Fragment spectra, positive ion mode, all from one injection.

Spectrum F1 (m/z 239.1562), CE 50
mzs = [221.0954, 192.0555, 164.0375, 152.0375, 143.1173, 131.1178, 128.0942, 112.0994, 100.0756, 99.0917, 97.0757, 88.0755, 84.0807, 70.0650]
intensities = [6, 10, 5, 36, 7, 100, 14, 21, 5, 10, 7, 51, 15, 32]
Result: Formula: undetermined. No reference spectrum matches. The spectrum may be mixed. Retention time: 578 s.

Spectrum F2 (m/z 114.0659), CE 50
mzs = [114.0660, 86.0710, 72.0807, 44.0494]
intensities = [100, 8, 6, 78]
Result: [M+H]+ of C4H7N3O, probably Creatinine, CN1CC(=O)NC1=N. (p = 0.87). Retention time: 578 s.
Annotated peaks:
114.0660 precursor
86.0710 C3H8N3+
44.0494 C2H6N+
Chance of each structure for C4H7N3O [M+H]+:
Creatinine, CN1CC(=O)NC1=N, p=0.87
none of these, p=0.13

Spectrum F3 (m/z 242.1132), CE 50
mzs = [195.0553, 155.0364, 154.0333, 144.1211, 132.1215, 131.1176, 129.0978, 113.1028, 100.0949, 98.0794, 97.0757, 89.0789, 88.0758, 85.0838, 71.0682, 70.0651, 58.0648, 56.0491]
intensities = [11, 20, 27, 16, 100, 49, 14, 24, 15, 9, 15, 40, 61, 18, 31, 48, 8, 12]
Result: Formula: undetermined. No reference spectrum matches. The spectrum may be mixed. Retention time: 578 s.

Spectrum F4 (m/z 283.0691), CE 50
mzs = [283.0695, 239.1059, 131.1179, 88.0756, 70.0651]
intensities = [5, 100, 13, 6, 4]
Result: Formula: undetermined. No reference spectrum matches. The spectrum may be mixed. Retention time: 579 s.

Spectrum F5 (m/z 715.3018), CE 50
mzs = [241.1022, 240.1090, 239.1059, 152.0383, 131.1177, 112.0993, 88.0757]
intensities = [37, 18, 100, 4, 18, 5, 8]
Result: Formula: undetermined. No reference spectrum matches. Retention time: 579 s.

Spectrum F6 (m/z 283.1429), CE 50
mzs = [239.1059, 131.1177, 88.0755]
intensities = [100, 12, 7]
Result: Ranked ion formulas (unconfirmed): C17H19N2O2+, score 0.44. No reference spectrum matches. Retention time: 580 s.

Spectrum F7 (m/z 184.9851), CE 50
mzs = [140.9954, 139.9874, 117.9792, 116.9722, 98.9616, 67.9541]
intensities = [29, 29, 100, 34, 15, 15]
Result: Reads as inorganic or metal-containing ion. (p = 0.80). Retention time: 580 s.

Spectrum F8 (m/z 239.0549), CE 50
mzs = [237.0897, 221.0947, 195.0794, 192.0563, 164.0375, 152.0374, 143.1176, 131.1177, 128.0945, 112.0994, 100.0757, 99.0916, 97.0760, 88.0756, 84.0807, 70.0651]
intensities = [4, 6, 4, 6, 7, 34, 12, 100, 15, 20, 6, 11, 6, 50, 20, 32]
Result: Formula: undetermined. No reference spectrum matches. The spectrum may be mixed. Retention time: 580 s.

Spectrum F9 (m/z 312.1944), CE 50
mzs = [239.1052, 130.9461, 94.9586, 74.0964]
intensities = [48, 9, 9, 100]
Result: Tentative composition C20H26NO2+. This scan alone may not settle the call. (p = 0.88). Retention time: 580 s.
Annotated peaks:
74.0964 C4H12N+
Chance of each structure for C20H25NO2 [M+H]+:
4-(diethylamino)-2,2-diphenylbutanoic acid, CCN(CC)CCC(C(=O)O)(c1ccccc1)c1ccccc1, p=0.12
none of these, p=0.88

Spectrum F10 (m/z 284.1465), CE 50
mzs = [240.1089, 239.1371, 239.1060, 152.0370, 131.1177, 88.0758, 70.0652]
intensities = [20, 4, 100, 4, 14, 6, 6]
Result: Formula: undetermined. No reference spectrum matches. The spectrum may be mixed. Retention time: 580 s.

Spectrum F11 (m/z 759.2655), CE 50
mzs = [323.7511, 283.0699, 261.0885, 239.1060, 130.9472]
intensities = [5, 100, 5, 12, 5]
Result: Ranked ion formulas (unconfirmed): C39H49N2NaO6PS2+, score 0.29. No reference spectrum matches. The spectrum may be mixed. Retention time: 580 s.

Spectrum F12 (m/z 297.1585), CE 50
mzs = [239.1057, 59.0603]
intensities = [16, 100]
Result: Tentative composition C18H21N2O2+. This scan alone may not settle the call. (p = 0.72). Retention time: 581 s.
Annotated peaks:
239.1057 C16H15O2+
59.0603 C2H7N2+

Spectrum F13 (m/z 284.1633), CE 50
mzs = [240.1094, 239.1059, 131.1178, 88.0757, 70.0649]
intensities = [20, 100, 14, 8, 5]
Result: Losses from the precursor: C2H7N to 239.1059. Ranked ion formulas (unconfirmed): C10H26N3O4S+, score 0.69; C18H22NO2+, score 0.31. Top candidate: [M+H]+ of C10H25N3O4S. Under C10H26N3O4S+: peaks explained: 239.1059 C8H19N2O4S+, 131.1178 C6H15N2O+, 88.0757 C4H10NO+, 70.0649 C4H8N+. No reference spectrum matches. Retention time: 582 s.

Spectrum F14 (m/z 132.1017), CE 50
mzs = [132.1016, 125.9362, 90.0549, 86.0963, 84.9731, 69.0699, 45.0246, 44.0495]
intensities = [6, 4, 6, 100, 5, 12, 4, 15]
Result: [M+H]+ of C6H13NO2; probably Leucine, CC(C)CC(N)C(=O)O or a near isomer. Class: Carboxylic acids and derivatives. (p = 0.81). Retention time: 582 s.
Annotated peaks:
132.1016 precursor
90.0549 C3H8NO2+
86.0963 C5H12N+
69.0699 C5H9+
44.0495 C2H6N+
Chance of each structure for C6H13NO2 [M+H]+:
Leucine, CC(C)CC(N)C(=O)O, p=0.81
none of these, p=0.19

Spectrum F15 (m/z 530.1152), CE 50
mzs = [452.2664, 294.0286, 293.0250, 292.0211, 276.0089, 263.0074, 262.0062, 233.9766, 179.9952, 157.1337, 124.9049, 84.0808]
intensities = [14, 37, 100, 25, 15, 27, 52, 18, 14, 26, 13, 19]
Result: Formula: undetermined. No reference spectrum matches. Retention time: 582 s.

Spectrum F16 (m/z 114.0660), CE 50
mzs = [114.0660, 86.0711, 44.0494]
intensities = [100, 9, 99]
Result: [M+H]+ of C4H7N3O, probably Creatinine, CN1CC(=O)NC1=N. Class: Carboxylic acids and derivatives. (p = 0.86). Retention time: 583 s.
Annotated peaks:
114.0660 precursor
86.0711 C3H8N3+
44.0494 C2H6N+
Chance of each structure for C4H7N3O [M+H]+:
Creatinine, CN1CC(=O)NC1=N, p=0.86
none of these, p=0.14

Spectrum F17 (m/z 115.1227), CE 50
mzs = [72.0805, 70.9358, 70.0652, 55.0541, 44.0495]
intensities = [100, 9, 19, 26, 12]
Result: Ion C6H15N2+, likely [M+H]+ of C6H14N2; structure open. (p = 0.74). Retention time: 583 s.
Annotated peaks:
72.0805 C4H10N+
70.0652 C4H8N+
55.0541 C4H7+
44.0495 C2H6N+
Chance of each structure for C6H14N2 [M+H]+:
2,4,5-trimethylimidazolidine, CC1NC(C)C(C)N1, p=0.05
2-methyl-1,3-diazepane, CC1NCCCCN1, p=0.04
N'-ethenylbutane-1,4-diamine, C=CNCCCCN, p=0.04
2-(aziridin-1-yl)-2-methylpropan-1-amine, CC(C)(CN)N1CC1, p=0.03
none of these, p=0.84

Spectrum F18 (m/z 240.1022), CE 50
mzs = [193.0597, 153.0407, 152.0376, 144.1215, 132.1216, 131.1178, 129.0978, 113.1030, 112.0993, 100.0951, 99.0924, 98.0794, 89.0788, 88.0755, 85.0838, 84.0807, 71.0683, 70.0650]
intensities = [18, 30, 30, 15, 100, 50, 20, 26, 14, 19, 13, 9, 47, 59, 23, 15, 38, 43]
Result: Formula: undetermined. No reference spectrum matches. The spectrum may be mixed. Retention time: 584 s.

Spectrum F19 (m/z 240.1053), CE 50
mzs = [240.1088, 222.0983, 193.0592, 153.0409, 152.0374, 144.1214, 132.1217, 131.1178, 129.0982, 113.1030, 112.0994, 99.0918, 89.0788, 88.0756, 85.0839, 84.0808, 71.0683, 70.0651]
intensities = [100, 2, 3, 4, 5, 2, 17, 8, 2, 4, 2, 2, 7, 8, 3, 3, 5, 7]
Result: Formula: undetermined. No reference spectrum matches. The spectrum may be mixed. Retention time: 585 s.

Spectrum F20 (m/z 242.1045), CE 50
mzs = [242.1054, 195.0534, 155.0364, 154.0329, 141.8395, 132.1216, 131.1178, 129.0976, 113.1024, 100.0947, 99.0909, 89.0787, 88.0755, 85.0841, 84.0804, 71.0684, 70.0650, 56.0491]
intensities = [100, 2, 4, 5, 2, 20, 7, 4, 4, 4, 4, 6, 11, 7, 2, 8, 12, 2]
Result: Formula: undetermined. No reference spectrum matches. Retention time: 585 s.

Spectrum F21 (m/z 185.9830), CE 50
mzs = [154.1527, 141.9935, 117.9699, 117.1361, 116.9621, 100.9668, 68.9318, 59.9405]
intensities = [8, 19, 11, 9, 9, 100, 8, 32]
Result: Reads as inorganic or metal-containing ion. (p = 0.80). Retention time: 585 s.

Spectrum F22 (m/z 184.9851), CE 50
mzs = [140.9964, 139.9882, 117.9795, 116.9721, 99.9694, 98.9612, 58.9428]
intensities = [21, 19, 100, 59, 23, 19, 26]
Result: Reads as inorganic or metal-containing ion. (p = 0.80). Retention time: 585 s.

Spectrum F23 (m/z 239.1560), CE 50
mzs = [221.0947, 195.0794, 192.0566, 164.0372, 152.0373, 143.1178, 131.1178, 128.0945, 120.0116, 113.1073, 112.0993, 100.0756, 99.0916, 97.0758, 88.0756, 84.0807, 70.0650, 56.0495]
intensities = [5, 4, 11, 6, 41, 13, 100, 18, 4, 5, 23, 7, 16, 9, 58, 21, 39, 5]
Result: Formula: undetermined. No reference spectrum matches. The spectrum may be mixed. Retention time: 585 s.

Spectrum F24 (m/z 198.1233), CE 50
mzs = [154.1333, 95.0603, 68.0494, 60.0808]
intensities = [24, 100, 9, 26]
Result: [M+H]+ of C9H15N3O2, probably Hercynine, C[N+](C)(C)C(Cc1cnc[nH]1)C(=O)[O-]. Class: Carboxylic acids and derivatives. (p = 0.71). Retention time: 585 s.
Annotated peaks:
154.1333 C8H16N3+
95.0603 C5H7N2+
68.0494 C4H6N+
60.0808 C3H10N+ protonated trimethylamine
Chance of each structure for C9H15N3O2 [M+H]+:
Hercynine, C[N+](C)(C)C(Cc1cnc[nH]1)C(=O)[O-], p=0.71
none of these, p=0.29

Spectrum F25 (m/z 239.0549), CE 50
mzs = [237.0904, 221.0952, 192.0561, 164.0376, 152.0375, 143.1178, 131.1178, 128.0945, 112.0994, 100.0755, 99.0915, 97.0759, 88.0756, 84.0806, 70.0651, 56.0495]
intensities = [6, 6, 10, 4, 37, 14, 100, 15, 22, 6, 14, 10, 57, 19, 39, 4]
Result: Formula: undetermined. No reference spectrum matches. The spectrum may be mixed. Retention time: 586 s.

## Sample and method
Source: Homo sapiens (uninfected)
Acquired on: Thermo Orbitrap Exploris 240
Sample metadata: health: uninfected; time: 8 h; material: red blood cells; dose: 41 µM; chromatography: HILIC; Atlantis Premier BEH Z-HILIC (100 x 2.1mm, 1.7um)
Study: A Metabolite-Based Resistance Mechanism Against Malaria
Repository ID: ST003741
